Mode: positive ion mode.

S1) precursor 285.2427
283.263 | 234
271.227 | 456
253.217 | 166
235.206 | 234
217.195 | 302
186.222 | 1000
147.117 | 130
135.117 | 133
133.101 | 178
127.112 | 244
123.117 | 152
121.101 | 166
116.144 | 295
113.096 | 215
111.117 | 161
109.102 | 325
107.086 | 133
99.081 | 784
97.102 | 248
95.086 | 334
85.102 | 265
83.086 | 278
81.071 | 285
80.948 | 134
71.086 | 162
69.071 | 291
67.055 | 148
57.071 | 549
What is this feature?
Likely formula C17H32O3 ([M+H]+, ion C17H33O3+). RT 744 s.
Peak formulas, by exact mass: 271.227 C16H31O3+ loss of CH2 | 253.217 C16H29O2+ loss of CH4O | 235.206 C16H27O+ loss of CH6O2 | 217.195 C16H25+ loss of CH8O3 | 147.117 C11H15+ | 135.117 C10H15+ | 133.101 C10H13+ | 127.112 C8H15O+ | 123.117 C9H15+ | 121.101 C9H13+ | 113.096 C7H13O+ | 111.117 C8H15+ | 109.102 C8H13+ | 107.086 C8H11+ | 99.081 C6H11O+ | 97.102 C7H13+ | 95.086 C7H11+ | 85.102 C6H13+ | 83.086 C6H11+ | 81.071 C6H9+ | 71.086 C5H11+ | 69.071 C5H9+ | 67.055 C5H7+ | 57.071 C4H9+

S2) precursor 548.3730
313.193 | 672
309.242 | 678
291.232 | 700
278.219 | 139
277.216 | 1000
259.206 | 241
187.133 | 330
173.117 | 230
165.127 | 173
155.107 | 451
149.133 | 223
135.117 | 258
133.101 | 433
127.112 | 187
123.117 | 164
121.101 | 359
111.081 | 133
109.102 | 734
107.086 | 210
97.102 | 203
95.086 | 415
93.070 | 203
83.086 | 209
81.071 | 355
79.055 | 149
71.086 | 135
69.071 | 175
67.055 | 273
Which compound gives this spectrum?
Tentative formulas, best first: C28H55NO7P+, score 0.59. Top candidate: [M+H]+ of C28H54NO7P. If C28H55NO7P+: fragment formulas: 313.193 C17H30O3P+, 309.242 C19H33O3+, 291.232 C19H31O2+, 277.216 C18H29O2+, 259.206 C18H27O+, 187.133 C10H19O3+, 173.117 C9H17O3+, 165.127 C11H17O+, 155.107 C9H15O2+, 149.133 C11H17+, 135.117 C10H15+, 133.101 C10H13+, 127.112 C8H15O+, 123.117 C9H15+, 121.101 C9H13+, 111.081 C7H11O+, 109.102 C8H13+, 107.086 C8H11+, 97.102 C7H13+, 95.086 C7H11+, 93.070 C7H9+, 83.086 C6H11+, 81.071 C6H9+, 79.055 C6H7+, 71.086 C5H11+, 69.071 C5H9+, 67.055 C5H7+. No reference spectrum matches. RT 751 s.

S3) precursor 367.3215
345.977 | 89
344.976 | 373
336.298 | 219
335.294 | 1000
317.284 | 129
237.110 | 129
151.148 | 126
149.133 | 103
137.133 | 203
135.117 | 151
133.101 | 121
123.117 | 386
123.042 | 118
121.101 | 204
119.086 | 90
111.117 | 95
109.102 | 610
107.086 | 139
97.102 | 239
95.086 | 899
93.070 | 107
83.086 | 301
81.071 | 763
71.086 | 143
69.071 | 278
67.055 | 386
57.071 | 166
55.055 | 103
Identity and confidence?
Tentatively the lipid FA 22:2;O methyl ester (C23H42O3, [M+H]+). RT 743 s.
Peak formulas, by exact mass: 335.294 C22H39O2+ loss of CH4O | 317.284 C22H37O+ loss of CH6O2 | 151.148 C11H19+ | 149.133 C11H17+ | 137.133 C10H17+ | 135.117 C10H15+ | 133.101 C10H13+ | 123.117 C9H15+ | 121.101 C9H13+ | 119.086 C9H11+ | 111.117 C8H15+ | 109.102 C8H13+ | 107.086 C8H11+ | 97.102 C7H13+ | 95.086 C7H11+ | 93.070 C7H9+ | 83.086 C6H11+ | 81.071 C6H9+ | 71.086 C5H11+ | 69.071 C5H9+ | 67.055 C5H7+ | 57.071 C4H9+ | 55.055 C4H7+

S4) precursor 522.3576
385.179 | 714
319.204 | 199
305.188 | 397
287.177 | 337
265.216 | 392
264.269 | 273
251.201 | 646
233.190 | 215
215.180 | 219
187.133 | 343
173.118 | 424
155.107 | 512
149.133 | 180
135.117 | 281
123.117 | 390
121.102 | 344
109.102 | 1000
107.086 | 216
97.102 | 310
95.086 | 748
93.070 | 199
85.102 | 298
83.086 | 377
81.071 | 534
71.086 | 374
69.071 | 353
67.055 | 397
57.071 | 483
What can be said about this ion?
Small ions: 149.133 C11H17+, 135.117 C10H15+, 123.117 C9H15+, 121.102 C9H13+, 109.102 C8H13+, 107.086 C8H11+, 97.102 C7H13+, 95.086 C7H11+, 93.070 C7H9+, 85.102 C6H13+, 83.086 C6H11+, 81.071 C6H9+, 71.086 C5H11+, 69.071 C5H9+, 67.055 C5H7+, 57.071 C4H9+. No formula scored well. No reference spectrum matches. RT 748 s.

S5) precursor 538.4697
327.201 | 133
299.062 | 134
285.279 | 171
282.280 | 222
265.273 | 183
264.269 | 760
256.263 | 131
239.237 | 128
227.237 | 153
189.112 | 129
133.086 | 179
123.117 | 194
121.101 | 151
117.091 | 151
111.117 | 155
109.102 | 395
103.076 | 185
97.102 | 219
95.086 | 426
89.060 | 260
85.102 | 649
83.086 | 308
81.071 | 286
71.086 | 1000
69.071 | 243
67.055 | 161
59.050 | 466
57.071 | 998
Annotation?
Small ions: 123.117 C9H15+, 121.101 C9H13+, 111.117 C8H15+, 109.102 C8H13+, 103.076 C5H11O2+, 97.102 C7H13+, 95.086 C7H11+, 89.060 C4H9O2+, 85.102 C6H13+, 83.086 C6H11+, 81.071 C6H9+, 71.086 C5H11+, 69.071 C5H9+, 67.055 C5H7+, 59.050 C3H7O+, 57.071 C4H9+. Often a marker: 89.060 (polyethylene glycol unit); isomers are possible. No formula scored well. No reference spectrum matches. RT 749 s.

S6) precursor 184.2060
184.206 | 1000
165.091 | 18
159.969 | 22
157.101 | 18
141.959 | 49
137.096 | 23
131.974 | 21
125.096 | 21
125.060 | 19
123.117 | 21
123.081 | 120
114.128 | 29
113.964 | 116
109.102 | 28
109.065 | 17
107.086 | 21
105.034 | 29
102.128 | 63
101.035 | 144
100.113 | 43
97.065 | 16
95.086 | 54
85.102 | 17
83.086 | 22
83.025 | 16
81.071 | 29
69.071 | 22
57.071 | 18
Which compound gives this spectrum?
Best ion formula, uncertain: C12H26N+. RT 751 s.

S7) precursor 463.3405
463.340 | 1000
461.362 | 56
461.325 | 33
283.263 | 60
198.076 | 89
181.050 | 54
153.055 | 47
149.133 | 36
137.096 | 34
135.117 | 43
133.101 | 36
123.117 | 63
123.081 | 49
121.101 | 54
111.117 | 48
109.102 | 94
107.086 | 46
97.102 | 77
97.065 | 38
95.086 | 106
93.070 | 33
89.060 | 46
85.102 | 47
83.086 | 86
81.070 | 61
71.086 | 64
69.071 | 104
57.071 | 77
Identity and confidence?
Likely formula C26H48O5 ([M+Na]+, ion C26H48NaO5+). Another ion of the same compound would help confirm this. RT 747 s.
Peak formulas, by exact mass: 463.340 C26H48NaO5+ precursor | 283.263 C18H35O2+ | 153.055 C8H9O3+ | 149.133 C11H17+ | 137.096 C9H13O+ | 135.117 C10H15+ | 133.101 C10H13+ | 123.117 C9H15+ | 123.081 C8H11O+ | 121.101 C9H13+ | 111.117 C8H15+ | 109.102 C8H13+ | 107.086 C8H11+ | 97.102 C7H13+ | 97.065 C6H9O+ | 95.086 C7H11+ | 93.070 C7H9+ | 85.102 C6H13+ | 83.086 C6H11+ | 81.070 C6H9+ | 71.086 C5H11+ | 69.071 C5H9+ | 57.071 C4H9+

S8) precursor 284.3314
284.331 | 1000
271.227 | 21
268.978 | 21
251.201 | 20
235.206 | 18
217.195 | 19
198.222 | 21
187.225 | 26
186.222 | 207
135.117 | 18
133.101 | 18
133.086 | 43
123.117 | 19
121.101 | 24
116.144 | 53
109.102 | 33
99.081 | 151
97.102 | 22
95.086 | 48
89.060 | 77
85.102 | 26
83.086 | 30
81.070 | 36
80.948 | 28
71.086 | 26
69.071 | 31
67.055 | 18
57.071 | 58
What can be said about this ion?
Best ion formula, uncertain: C19H42N+. A better scan would help confirm this. RT 742 s.

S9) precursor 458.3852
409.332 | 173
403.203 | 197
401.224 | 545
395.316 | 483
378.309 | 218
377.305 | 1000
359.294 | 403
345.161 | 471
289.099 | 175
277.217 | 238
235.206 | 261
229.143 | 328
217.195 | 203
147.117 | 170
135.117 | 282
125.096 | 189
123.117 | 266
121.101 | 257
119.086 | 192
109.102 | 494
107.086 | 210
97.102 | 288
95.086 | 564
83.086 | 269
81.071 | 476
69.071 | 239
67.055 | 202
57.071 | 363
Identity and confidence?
Likely formula C26H48O5 ([M+NH4]+, ion C26H52NO5+). RT 745 s.
Peak formulas, by exact mass: 409.332 C25H45O4+ loss of CH7NO | 395.316 C24H43O4+ loss of C2H9NO | 377.305 C24H41O3+ loss of C2H11NO2 | 359.294 C24H39O2+ loss of C2H13NO3 | 235.206 C16H27O+ | 229.143 C12H21O4+ | 217.195 C16H25+ | 147.117 C11H15+ | 135.117 C10H15+ | 125.096 C8H13O+ | 123.117 C9H15+ | 121.101 C9H13+ | 119.086 C9H11+ | 109.102 C8H13+ | 107.086 C8H11+ | 97.102 C7H13+ | 95.086 C7H11+ | 83.086 C6H11+ | 81.071 C6H9+ | 69.071 C5H9+ | 67.055 C5H7+ | 57.071 C4H9+

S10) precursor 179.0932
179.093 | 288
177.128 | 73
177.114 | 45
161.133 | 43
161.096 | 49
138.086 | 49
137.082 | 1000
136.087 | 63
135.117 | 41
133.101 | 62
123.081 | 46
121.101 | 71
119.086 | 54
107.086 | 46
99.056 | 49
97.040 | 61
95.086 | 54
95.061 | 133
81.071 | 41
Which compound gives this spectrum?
Likely formula C8H10N4O ([M+H]+, ion C8H11N4O+). RT 744 s.
Peak formulas, by exact mass: 179.093 C8H11N4O+ precursor | 137.082 C6H9N4+ loss of C2H2O | 136.087 C7H10N3+ loss of HNCO | 99.056 C4H7N2O+ loss of C4H4N2 | 97.040 C4H5N2O+ loss of C4H6N2 | 95.061 C5H7N2+ loss of C3H4N2O | 81.071 C6H9+ loss of C2H2N4O

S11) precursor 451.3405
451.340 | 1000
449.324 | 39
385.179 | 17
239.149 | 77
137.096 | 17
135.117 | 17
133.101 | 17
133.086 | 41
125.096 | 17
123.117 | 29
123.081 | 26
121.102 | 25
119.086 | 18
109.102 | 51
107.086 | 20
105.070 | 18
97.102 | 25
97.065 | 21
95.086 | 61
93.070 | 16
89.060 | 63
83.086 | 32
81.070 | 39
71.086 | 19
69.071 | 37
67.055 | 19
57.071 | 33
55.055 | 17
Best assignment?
Small ions: 135.117 C10H15+, 133.101 C10H13+, 123.117 C9H15+, 121.102 C9H13+, 119.086 C9H11+, 109.102 C8H13+, 107.086 C8H11+, 105.070 C8H9+, 97.102 C7H13+, 97.065 C6H9O+, 95.086 C7H11+, 93.070 C7H9+, 89.060 C4H9O2+, 83.086 C6H11+, 81.070 C6H9+, 71.086 C5H11+, 69.071 C5H9+, 67.055 C5H7+, 57.071 C4H9+, 55.055 C4H7+. Often a marker: 89.060 (polyethylene glycol unit); isomers are possible. Tentative formulas, best first: C22H47N2O7+, score 0.13. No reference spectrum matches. RT 746 s.

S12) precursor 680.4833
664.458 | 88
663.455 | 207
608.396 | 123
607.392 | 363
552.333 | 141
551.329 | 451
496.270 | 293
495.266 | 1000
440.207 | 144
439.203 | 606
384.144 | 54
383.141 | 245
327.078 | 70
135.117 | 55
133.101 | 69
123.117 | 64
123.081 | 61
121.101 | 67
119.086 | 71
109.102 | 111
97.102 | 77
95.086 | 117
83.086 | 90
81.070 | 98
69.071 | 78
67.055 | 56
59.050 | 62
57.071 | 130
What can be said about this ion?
[M+NH4]+ of C42H63O4P, probably Tris(2,4-di-tert-butylphenyl)phosphate, CC(C)(C)c1ccc(OP(=O)(Oc2ccc(C(C)(C)C)cc2C(C)(C)C)Oc2ccc(C(C)(C)C)cc2C(C)(C)C)c(C(C)(C)C)c1. Class: Organic phosphoric acids and derivatives. RT 751 s.
Peak formulas, by exact mass: 663.455 C42H64O4P+ loss of NH3 | 607.392 C38H56O4P+ loss of C4H11N | 551.329 C34H48O4P+ | 495.266 C30H40O4P+ | 439.203 C26H32O4P+ | 383.141 C22H24O4P+ | 327.078 C18H16O4P+ | 135.117 C10H15+ | 133.101 C10H13+ | 123.117 C9H15+ | 123.081 C8H11O+ | 121.101 C9H13+ | 119.086 C9H11+ | 109.102 C8H13+ | 97.102 C7H13+ | 95.086 C7H11+ | 83.086 C6H11+ | 81.070 C6H9+ | 69.071 C5H9+ | 67.055 C5H7+ | 59.050 C3H7O+ | 57.071 C4H9+
Structure candidates for C42H63O4P [M+NH4]+, most likely first: Tris(2,4-di-tert-butylphenyl)phosphate, CC(C)(C)c1ccc(OP(=O)(Oc2ccc(C(C)(C)C)cc2C(C)(C)C)Oc2ccc(C(C)(C)C)cc2C(C)(C)C)c(C(C)(C)C)c1: 82% | other: 18%

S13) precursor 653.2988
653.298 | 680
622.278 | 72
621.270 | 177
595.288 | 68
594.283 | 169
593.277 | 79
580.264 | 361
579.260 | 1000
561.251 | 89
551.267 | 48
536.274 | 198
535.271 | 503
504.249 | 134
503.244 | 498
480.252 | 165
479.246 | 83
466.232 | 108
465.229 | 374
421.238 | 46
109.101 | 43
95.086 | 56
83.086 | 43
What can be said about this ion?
Likely formula C37H40N4O7 ([M+H]+, ion C37H41N4O7+). RT 743 s.
Peak formulas, by exact mass: 653.298 C37H41N4O7+ precursor | 621.270 C36H37N4O6+ loss of CH4O | 593.277 C35H37N4O5+ loss of C2H4O2 | 579.260 C34H35N4O5+ loss of C3H6O2 | 561.251 C34H33N4O4+ loss of C3H8O3 | 551.267 C33H35N4O4+ | 109.101 C8H13+ | 95.086 C7H11+ | 83.086 C6H11+
Structure candidates for C37H40N4O7 [M+H]+, most likely first: C=Cc1c2[nH]c(c1C)C=C1N=C(C(=C(O)C(=O)OC)C3=NC(=CC4=NC(=C2)C(C)=C4CC)C(C)=C3C(=O)OC)C(CCC(=O)OC)C1C: 13% | other: 87%

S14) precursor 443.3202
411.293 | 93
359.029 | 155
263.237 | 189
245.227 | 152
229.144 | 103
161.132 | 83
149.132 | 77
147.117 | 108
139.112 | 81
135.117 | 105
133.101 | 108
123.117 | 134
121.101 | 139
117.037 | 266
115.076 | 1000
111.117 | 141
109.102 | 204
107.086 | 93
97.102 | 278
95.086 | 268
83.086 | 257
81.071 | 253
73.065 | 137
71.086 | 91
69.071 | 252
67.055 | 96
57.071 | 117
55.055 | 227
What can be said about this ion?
Best ion formula, uncertain: C25H47O4S+. RT 745 s.
Peak formulas, by exact mass: 411.293 C24H43O3S+ loss of CH4O | 263.237 C18H31O+ | 245.227 C18H29+ | 229.144 C12H21O4+ | 161.132 C12H17+ | 149.132 C11H17+ | 147.117 C11H15+ | 139.112 C9H15O+ | 135.117 C10H15+ | 133.101 C10H13+ | 123.117 C9H15+ | 121.101 C9H13+ | 117.037 C5H9OS+ | 115.076 C6H11O2+ | 111.117 C8H15+ | 109.102 C8H13+ | 107.086 C8H11+ | 97.102 C7H13+ | 95.086 C7H11+ | 83.086 C6H11+ | 81.071 C6H9+ | 73.065 C4H9O+ | 71.086 C5H11+ | 69.071 C5H9+ | 67.055 C5H7+ | 57.071 C4H9+ | 55.055 C4H7+

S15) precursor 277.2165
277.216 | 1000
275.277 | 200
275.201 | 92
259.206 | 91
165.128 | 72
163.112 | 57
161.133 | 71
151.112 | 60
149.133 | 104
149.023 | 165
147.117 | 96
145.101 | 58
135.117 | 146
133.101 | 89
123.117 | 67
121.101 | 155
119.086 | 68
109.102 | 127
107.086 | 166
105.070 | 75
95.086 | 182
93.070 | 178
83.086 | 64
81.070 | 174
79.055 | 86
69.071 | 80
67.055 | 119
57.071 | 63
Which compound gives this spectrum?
The ion is C18H29O2+. RT 746 s.
Peak formulas, by exact mass: 277.216 C18H29O2+ precursor | 259.206 C18H27O+ loss of H2O | 165.128 C11H17O+ | 163.112 C11H15O+ | 161.133 C12H17+ | 151.112 C10H15O+ | 149.133 C11H17+ | 147.117 C11H15+ | 145.101 C11H13+ | 135.117 C10H15+ | 133.101 C10H13+ | 123.117 C9H15+ | 121.101 C9H13+ | 119.086 C9H11+ | 109.102 C8H13+ | 107.086 C8H11+ | 105.070 C8H9+ | 95.086 C7H11+ | 93.070 C7H9+ | 83.086 C6H11+ | 81.070 C6H9+ | 79.055 C6H7+ | 69.071 C5H9+ | 67.055 C5H7+ | 57.071 C4H9+

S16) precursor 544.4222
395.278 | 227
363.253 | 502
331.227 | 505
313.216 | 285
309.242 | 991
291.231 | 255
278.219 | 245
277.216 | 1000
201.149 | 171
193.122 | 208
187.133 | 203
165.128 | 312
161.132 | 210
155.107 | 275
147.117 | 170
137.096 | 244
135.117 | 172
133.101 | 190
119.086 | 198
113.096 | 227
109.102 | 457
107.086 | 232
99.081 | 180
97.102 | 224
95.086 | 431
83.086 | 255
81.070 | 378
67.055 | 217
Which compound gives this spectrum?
Best ion formula, uncertain: C30H58NO7+. RT 744 s.
Peak formulas, by exact mass: 309.242 C19H33O3+ | 291.231 C19H31O2+ | 277.216 C18H29O2+ | 201.149 C11H21O3+ | 193.122 C12H17O2+ | 187.133 C10H19O3+ | 165.128 C11H17O+ | 161.132 C12H17+ | 155.107 C9H15O2+ | 147.117 C11H15+ | 137.096 C9H13O+ | 135.117 C10H15+ | 133.101 C10H13+ | 119.086 C9H11+ | 113.096 C7H13O+ | 109.102 C8H13+ | 107.086 C8H11+ | 99.081 C6H11O+ | 97.102 C7H13+ | 95.086 C7H11+ | 83.086 C6H11+ | 81.070 C6H9+ | 67.055 C5H7+

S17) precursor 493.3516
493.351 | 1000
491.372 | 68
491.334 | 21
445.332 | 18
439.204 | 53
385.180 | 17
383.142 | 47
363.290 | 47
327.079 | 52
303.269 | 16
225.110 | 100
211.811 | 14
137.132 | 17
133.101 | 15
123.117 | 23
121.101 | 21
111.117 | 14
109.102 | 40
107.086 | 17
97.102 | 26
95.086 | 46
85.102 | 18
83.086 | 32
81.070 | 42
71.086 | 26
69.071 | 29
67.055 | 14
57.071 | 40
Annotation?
Likely formula C27H50O6 ([M+Na]+, ion C27H50NaO6+). Class: Fatty Acyls. Another ion of the same compound would help confirm this. RT 748 s.
Peak formulas, by exact mass: 493.351 C27H50NaO6+ precursor | 445.332 C26H46NaO4+ loss of CH4O2 | 363.290 C23H39O3+ | 303.269 C21H35O+ | 225.110 C10H18NaO4+ | 137.132 C10H17+ | 133.101 C10H13+ | 123.117 C9H15+ | 121.101 C9H13+ | 111.117 C8H15+ | 109.102 C8H13+ | 107.086 C8H11+ | 97.102 C7H13+ | 95.086 C7H11+ | 85.102 C6H13+ | 83.086 C6H11+ | 81.070 C6H9+ | 71.086 C5H11+ | 69.071 C5H9+ | 67.055 C5H7+ | 57.071 C4H9+

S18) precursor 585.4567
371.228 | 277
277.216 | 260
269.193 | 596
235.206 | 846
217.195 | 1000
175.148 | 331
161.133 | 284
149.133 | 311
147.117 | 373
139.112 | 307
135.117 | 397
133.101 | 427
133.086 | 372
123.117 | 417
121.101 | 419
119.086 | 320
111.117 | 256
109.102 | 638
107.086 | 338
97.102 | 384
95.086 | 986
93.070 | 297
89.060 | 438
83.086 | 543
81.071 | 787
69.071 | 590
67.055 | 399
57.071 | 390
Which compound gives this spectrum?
Small ions: 161.133 C12H17+, 149.133 C11H17+, 147.117 C11H15+, 135.117 C10H15+, 133.101 C10H13+, 123.117 C9H15+, 121.101 C9H13+, 119.086 C9H11+, 111.117 C8H15+, 109.102 C8H13+, 107.086 C8H11+, 97.102 C7H13+, 95.086 C7H11+, 93.070 C7H9+, 89.060 C4H9O2+, 83.086 C6H11+, 81.071 C6H9+, 69.071 C5H9+, 67.055 C5H7+, 57.071 C4H9+. Often a marker: 89.060 (polyethylene glycol unit); isomers are possible. No formula scored well. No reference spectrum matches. RT 749 s.

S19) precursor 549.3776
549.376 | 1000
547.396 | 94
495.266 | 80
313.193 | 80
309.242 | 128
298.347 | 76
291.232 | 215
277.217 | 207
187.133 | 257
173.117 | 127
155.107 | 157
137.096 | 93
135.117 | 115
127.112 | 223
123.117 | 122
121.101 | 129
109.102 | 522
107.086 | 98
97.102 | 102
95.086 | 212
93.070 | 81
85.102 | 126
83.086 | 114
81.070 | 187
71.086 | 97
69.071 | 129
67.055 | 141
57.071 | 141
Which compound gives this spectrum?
Best ion formula, uncertain: C30H54NaO7+. Another ion of the same compound would help confirm this. RT 745 s.
Peak formulas, by exact mass: 549.376 C30H54NaO7+ precursor | 277.217 C18H29O2+ | 187.133 C10H19O3+ | 173.117 C9H17O3+ | 155.107 C9H15O2+ | 137.096 C9H13O+ | 135.117 C10H15+ | 127.112 C8H15O+ | 123.117 C9H15+ | 121.101 C9H13+ | 109.102 C8H13+ | 107.086 C8H11+ | 97.102 C7H13+ | 95.086 C7H11+ | 93.070 C7H9+ | 85.102 C6H13+ | 83.086 C6H11+ | 81.070 C6H9+ | 71.086 C5H11+ | 69.071 C5H9+ | 67.055 C5H7+ | 57.071 C4H9+

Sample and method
Listed for the study as a whole: Synechococcus, environmental samples
Acquired on: Q Exactive HF-X
Preparation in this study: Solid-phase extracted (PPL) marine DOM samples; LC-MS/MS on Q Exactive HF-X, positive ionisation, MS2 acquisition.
Method: positive mode, MS2, Q Exactive HF-X
Project: DOM Interlab-LCMS 2021 - lab 18
